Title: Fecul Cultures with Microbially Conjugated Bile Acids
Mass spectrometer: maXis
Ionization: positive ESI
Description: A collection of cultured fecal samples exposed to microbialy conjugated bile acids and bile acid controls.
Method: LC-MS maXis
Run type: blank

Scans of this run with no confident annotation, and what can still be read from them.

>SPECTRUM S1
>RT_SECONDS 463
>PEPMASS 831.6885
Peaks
99.0400 = 6
121.0586 = 7 [C3H9N2O3+]
140.0677 = 6
184.0732 = 100
185.0822 = 10
254.1466 = 5
257.0084 = 5
269.1440 = 10
309.1688 = 5
327.1740 = 5
337.1722 = 5
381.1821 = 5
398.1900 = 5
451.3304 = 5
458.7092 = 5
459.1817 = 5
ID: A weak lead: SM 42:1;O3, C47H95N2O7P, [M+H]+. (p = 0.64)

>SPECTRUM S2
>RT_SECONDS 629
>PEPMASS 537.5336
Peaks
99.0374 = 4
123.0793 = 5 [C8H11O+]
137.0567 = 9
138.0595 = 4
165.0515 = 7
167.0619 = 5
179.1446 = 4
181.0861 = 8
191.0632 = 6
193.0811 = 5
194.0867 = 7
195.0982 = 11
219.0993 = 5
235.0951 = 6
237.1054 = 8
251.1175 = 4
253.1021 = 5
265.1023 = 5
277.1022 = 7
279.1167 = 6
279.1659 = 8
281.2935 = 15 [C18H37N2+]
282.2763 = 100 [C18H36NO+]
283.2818 = 22
295.1495 = 7
299.3045 = 17 [C18H39N2O+]
339.1858 = 5
457.3591 = 7
ID: Likely formula C34H68N2O2 ([M+H]+, ion C34H69N2O2+). This scan alone may not settle the call. (p = 0.71).
Possible structures for C34H68N2O2 [M+H]+ (probability): N-[2-(hexadecanoylamino)ethyl]hexadecanamide, CCCCCCCCCCCCCCCC(=O)NCCNC(=O)CCCCCCCCCCCCCCC 0.25 | 2-hexyl-N-[2-(2-hexyldecanoylamino)ethyl]decanamide, CCCCCCCCC(CCCCCC)C(=O)NCCNC(=O)C(CCCCCC)CCCCCCCC 0.03 | other 0.72

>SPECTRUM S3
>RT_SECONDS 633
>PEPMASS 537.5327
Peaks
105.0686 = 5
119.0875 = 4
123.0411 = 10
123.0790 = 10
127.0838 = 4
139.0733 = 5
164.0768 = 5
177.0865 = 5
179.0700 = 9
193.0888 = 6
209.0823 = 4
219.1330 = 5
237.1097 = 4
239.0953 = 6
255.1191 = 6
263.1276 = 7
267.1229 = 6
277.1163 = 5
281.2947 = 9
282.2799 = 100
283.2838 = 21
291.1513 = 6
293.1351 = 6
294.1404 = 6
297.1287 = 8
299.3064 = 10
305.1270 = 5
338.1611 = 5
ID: Best ion formula, uncertain: C34H69N2O2+. This scan alone may not settle the call.
